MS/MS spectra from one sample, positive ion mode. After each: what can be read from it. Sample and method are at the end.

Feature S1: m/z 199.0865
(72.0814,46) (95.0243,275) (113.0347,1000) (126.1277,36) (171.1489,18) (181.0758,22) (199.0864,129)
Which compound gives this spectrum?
Tentative composition C12H11N2O+. This scan alone may not settle the call. Much of the strong signal is not assigned to this ion. Observed at 517 s.

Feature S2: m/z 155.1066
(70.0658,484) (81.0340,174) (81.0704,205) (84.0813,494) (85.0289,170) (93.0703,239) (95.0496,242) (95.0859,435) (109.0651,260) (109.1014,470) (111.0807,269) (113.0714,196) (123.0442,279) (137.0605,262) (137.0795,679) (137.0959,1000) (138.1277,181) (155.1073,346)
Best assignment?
Losses from the precursor: H2O to 137.0959, CH2O2 to 109.1014, C2H6O to 109.0651, C2H4O2 to 95.0859. Low-mass fragments fit 137.0959 C9H13O+, 109.1014 C8H13+, 84.0813 C5H10N+. Often a marker: 84.0813 (lysine or pipecolate immonium); isomers are possible. Observed at 518 s.

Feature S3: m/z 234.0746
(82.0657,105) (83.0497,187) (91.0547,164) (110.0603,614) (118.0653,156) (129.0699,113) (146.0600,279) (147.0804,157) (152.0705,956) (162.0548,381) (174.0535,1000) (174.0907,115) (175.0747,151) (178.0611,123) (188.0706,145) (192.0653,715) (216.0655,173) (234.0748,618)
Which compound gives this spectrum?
Losses from the precursor: H2O to 216.0655, C2H2O to 192.0653, CH2O2 to 188.0706, C2H4O2 to 174.0535. Low-mass fragments fit 152.0705 C8H10NO2+, 146.0600 C9H8NO+, 110.0603 C6H8NO+. Observed at 518 s.

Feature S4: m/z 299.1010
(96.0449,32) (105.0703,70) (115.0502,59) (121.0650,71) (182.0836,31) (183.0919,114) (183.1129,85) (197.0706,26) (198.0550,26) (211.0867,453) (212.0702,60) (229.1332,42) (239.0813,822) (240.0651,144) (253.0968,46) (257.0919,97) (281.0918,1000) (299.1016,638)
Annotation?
Losses from the precursor: H2O to 281.0918, C2H4O2 to 239.0813. Low-mass fragments fit 121.0650 C8H9O+, 115.0502 C4H7N2O2+, 105.0703 C8H9+. Observed at 519 s.

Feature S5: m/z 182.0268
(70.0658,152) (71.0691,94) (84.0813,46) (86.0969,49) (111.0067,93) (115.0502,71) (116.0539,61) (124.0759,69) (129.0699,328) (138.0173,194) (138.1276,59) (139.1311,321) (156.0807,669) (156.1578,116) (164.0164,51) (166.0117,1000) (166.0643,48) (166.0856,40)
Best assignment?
No annotation. Observed at 519 s.

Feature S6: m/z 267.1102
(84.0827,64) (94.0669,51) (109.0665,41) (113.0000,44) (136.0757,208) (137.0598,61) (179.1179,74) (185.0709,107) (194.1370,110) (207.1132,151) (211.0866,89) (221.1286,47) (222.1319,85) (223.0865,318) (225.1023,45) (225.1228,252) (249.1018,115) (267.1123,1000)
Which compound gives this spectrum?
Low-mass fragments fit 137.0598 C8H9O2+, 136.0757 C8H10NO+. Often a marker: 136.0757 (tyrosine immonium); isomers are possible. Observed at 519 s.

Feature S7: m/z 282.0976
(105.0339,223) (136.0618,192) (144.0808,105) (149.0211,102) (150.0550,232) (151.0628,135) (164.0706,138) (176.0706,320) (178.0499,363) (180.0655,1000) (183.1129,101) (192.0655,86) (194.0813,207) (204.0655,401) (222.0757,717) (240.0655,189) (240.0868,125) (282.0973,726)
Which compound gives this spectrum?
Losses from the precursor: C2H2O to 240.0868, C5H8O4 to 150.0550. Ion C13H16NO6+, likely [M+H]+ of C13H15NO6; structure open. This scan alone may not settle the call. Observed at 520 s.
Candidates for C13H15NO6 [M+H]+, with the chance of each: O=C(O)CCC(=O)NC(Cc1ccc(O)cc1)C(=O)O (26%); none of these (74%)

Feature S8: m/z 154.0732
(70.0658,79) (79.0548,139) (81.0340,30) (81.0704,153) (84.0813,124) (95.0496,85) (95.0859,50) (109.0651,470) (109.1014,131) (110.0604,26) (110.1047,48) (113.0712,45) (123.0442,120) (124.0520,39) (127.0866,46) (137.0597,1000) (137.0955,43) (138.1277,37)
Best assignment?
Low-mass fragments fit 109.0651 C7H9O+, 81.0704 C6H9+, 79.0548 C6H7+. Observed at 520 s.

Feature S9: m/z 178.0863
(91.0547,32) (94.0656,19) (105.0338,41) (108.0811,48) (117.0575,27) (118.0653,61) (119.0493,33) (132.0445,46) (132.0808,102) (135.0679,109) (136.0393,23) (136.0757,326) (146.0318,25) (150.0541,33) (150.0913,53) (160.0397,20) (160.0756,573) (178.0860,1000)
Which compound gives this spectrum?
Losses from the precursor: H2O to 160.0756, C2H2O to 136.0757, CH2O2 to 132.0808, C2H4O2 to 118.0653. Composition C10H12NO2+; not identified further. This scan alone may not settle the call. Observed at 521 s.

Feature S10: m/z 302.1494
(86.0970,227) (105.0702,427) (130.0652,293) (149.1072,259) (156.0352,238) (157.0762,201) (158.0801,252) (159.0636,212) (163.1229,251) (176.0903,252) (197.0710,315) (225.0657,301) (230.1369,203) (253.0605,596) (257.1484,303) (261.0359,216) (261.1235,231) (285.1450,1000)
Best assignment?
Ion C16H20N3O3+, likely [M+H]+ of C16H19N3O3; structure open. This scan alone may not settle the call. Observed at 521 s.
Candidates for C16H19N3O3 [M+H]+, with the chance of each: CC(C)C1NC(=O)C2CC3(O)c4ccccc4NC3N2C1=O (47%); none of these (53%)

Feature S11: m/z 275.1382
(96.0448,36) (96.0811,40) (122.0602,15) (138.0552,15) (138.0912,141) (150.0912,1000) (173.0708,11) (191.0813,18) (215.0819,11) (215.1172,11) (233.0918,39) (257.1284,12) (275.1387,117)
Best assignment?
Low-mass fragments fit 150.0912 C9H12NO+, 138.0912 C8H12NO+. Candidate ion formulas, none certain: C15H19N2O3+, score 0.81. The first would be C15H18N2O3 as [M+H]+. Observed at 522 s.

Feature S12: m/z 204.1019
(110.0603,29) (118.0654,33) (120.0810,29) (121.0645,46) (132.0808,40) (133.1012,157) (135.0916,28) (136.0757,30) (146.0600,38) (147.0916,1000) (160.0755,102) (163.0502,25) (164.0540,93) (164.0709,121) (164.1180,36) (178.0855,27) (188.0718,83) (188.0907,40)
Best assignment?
Ion C12H14NO2+, likely [M+H]+ of C12H13NO2; structure open. Much of the strong signal is not assigned to this ion. Observed at 522 s.

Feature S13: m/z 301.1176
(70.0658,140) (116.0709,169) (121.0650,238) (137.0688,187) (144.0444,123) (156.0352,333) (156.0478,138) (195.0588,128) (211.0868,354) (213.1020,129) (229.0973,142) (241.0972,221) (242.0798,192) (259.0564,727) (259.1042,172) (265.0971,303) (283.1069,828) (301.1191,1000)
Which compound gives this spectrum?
Losses from the precursor: H2O to 283.1069, 2 H2O to 265.0971, C2H4O2 to 241.0972. Ion C16H17N2O4+, likely [M+H]+ of C16H16N2O4; structure open. This scan alone may not settle the call. Observed at 523 s.
Candidates for C16H16N2O4 [M+H]+, with the chance of each: C=CC1=C(C)C(=CC2=NC(=O)C(CCC(=O)O)=C2C)NC1=O (13%); none of these (87%)

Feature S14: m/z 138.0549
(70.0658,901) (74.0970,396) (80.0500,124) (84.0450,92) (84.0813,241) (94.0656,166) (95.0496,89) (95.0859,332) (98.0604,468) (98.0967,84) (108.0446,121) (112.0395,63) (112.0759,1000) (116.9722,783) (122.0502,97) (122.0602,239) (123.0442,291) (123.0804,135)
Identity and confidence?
Losses from the precursor: CH2O to 108.0446, CO2 to 94.0656. Composition C7H8NO2+; not identified further. Much of the strong signal is not assigned to this ion. Observed at 523 s.

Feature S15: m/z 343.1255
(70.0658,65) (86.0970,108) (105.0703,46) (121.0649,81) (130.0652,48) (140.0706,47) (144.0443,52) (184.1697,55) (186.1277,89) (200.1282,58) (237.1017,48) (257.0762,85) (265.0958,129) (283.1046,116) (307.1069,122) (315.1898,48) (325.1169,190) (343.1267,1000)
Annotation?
Losses from the precursor: C2H4O2 to 283.1046. Low-mass fragments fit 144.0443 C9H6NO+, 121.0649 C8H9O+, 86.0970 C5H12N+. Often a marker: 86.0970 (leucine or isoleucine immonium); isomers are possible. Observed at 524 s.

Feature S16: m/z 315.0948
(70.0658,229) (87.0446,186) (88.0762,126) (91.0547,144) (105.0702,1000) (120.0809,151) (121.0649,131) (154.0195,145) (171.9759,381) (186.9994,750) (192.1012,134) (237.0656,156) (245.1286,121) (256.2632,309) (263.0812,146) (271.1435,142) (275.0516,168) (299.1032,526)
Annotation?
Low-mass fragments fit 120.0809 C8H10N+, 105.0702 C8H9+, 87.0446 C4H7O2+. Often a marker: 120.0809 (phenylalanine immonium); isomers are possible. Observed at 524 s.

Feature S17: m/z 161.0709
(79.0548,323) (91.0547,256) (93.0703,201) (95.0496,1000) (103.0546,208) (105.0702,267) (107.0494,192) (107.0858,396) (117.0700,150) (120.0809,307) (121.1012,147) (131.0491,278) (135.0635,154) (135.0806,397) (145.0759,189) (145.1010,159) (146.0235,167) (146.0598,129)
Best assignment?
Tentative composition C9H9N2O+. Observed at 525 s.
Candidates for C9H12N2O3 [M+H-2H2O]+, with the chance of each: Ethallobarbital, C=CCC1(CC)C(=O)NC(=O)NC1=O (21%); none of these (79%)

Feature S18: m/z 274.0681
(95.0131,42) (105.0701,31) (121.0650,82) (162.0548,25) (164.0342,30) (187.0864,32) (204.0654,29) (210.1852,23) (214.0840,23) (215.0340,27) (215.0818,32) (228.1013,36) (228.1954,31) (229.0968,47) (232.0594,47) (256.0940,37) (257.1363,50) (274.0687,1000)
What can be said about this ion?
Low-mass fragments fit 121.0650 C8H9O+, 105.0701 C8H9+, 95.0131 C5H3O2+. Observed at 525 s.

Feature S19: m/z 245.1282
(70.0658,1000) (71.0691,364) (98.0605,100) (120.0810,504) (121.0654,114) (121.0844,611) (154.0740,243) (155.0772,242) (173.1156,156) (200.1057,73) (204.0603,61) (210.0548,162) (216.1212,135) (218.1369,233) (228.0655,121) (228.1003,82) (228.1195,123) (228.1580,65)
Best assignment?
Likely cyclo(L-Phe-D-Pro), O=C1NC(Cc2ccccc2)C(=O)N2CCCC12 or a close isomer (C14H16N2O2, [M+H]+). Much of the strong signal is not assigned to this ion. Observed at 525 s.

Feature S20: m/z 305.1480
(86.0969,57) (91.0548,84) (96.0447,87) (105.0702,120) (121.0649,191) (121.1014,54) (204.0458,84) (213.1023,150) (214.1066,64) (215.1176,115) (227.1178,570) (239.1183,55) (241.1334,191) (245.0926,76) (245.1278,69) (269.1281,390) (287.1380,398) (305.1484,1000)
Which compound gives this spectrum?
Losses from the precursor: H2O to 287.1380, 2 H2O to 269.1281, C2H4O2 to 245.1278, CH2O2 + H2O to 241.1334. Low-mass fragments fit 121.0649 C8H9O+, 105.0702 C8H9+, 96.0447 C5H6NO+. Observed at 526 s.

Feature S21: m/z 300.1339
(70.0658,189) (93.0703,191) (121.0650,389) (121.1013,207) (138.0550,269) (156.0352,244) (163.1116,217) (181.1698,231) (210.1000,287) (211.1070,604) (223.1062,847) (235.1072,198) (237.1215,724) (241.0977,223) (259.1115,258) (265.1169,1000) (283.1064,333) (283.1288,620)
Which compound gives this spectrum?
Composition C16H18N3O3+; not identified further. This scan alone may not settle the call. Observed at 527 s.

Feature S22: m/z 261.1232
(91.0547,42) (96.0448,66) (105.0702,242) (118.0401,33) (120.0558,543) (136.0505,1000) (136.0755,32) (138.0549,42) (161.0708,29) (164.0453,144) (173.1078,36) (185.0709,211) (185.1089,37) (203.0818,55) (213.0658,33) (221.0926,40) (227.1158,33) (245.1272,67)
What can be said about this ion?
Composition C14H17N2O3+; not identified further. This scan alone may not settle the call. Observed at 527 s.

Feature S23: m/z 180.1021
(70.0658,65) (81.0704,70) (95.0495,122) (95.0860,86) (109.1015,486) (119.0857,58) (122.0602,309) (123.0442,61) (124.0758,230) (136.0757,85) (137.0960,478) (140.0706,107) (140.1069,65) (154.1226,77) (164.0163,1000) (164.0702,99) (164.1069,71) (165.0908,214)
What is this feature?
Losses from the precursor: HNCO to 137.0960. Ion C10H14NO2+, likely [M+H]+ of C10H13NO2; structure open. Observed at 528 s.

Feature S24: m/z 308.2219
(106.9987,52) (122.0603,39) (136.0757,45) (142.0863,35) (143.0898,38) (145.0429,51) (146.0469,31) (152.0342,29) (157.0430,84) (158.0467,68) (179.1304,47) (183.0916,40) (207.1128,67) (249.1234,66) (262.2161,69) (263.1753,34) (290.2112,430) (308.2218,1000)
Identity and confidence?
Losses from the precursor: H2O to 290.2112, CH2O2 to 262.2161. Ion C18H30NO3+, likely [M+H]+ of C18H29NO3; structure open. Observed at 528 s.
Candidates for C18H29NO3 [M+H]+, with the chance of each: O=C(O)CC1(CN2CC3(CCCCC3)CC2=O)CCCCC1 (29%); 1-hydroxy-12-(5-hydroxy-6-methylpyridin-2-yl)dodecan-6-one, Cc1nc(CCCCCCC(=O)CCCCCO)ccc1O (3%); none of these (68%)

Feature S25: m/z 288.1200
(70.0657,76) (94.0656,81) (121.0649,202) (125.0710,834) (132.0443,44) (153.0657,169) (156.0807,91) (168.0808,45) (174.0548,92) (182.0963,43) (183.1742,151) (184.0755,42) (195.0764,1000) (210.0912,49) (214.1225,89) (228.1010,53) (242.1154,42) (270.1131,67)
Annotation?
Low-mass fragments fit 153.0657 C7H9N2O2+, 125.0710 C6H9N2O+, 121.0649 C8H9O+. Observed at 528 s.

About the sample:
Acquired on: Q Exactive
Extract: methanol
Medium: YMS
Run type: medium control
Study: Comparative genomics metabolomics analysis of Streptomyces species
